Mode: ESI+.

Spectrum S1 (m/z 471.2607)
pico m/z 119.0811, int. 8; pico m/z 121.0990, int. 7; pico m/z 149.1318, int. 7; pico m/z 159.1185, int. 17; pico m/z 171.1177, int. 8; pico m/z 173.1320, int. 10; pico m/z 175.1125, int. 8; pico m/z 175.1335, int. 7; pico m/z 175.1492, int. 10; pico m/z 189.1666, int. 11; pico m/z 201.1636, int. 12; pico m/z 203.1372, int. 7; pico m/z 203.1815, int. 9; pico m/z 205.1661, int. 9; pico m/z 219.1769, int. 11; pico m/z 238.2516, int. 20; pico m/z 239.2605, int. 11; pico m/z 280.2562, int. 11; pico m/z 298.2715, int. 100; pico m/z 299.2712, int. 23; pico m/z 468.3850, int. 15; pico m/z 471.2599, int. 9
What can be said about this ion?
By mass alone: 173.1320 C13H17+, 149.1318 C11H17+. Elutes at 5.1 min.

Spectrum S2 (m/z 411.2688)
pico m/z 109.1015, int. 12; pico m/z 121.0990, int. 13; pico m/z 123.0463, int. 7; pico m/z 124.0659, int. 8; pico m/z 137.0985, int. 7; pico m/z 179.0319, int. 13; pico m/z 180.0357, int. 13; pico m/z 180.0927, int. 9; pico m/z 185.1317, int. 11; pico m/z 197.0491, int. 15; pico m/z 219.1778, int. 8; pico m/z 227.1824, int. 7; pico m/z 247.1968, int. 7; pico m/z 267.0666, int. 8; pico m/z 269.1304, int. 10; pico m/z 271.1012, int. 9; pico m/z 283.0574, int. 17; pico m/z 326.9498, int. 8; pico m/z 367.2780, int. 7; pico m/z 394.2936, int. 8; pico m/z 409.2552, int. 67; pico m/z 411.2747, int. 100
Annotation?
By mass alone: 109.1015 C8H13+. Elutes at 5.1 min.

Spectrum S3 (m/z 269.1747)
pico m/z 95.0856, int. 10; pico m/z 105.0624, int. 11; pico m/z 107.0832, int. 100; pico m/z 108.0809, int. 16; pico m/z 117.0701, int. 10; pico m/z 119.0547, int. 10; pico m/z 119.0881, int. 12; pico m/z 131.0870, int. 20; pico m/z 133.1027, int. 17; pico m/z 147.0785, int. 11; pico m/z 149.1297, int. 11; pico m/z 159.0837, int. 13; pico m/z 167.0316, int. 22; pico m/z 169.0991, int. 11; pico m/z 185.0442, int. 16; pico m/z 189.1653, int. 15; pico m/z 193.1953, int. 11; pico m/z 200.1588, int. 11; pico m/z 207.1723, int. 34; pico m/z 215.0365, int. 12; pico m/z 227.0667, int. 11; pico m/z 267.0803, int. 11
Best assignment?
Best ion formula, uncertain: C15H25O4+. Elutes at 5.3 min.

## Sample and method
Source given for the study: animalia
Mass spectrometer: maXis
Preparation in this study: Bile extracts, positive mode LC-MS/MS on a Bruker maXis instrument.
Material: bile
Method: positive mode LC-MS/MS, maXis
Project: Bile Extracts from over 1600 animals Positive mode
Tags: Bile Acids, Animals, Bile Salts
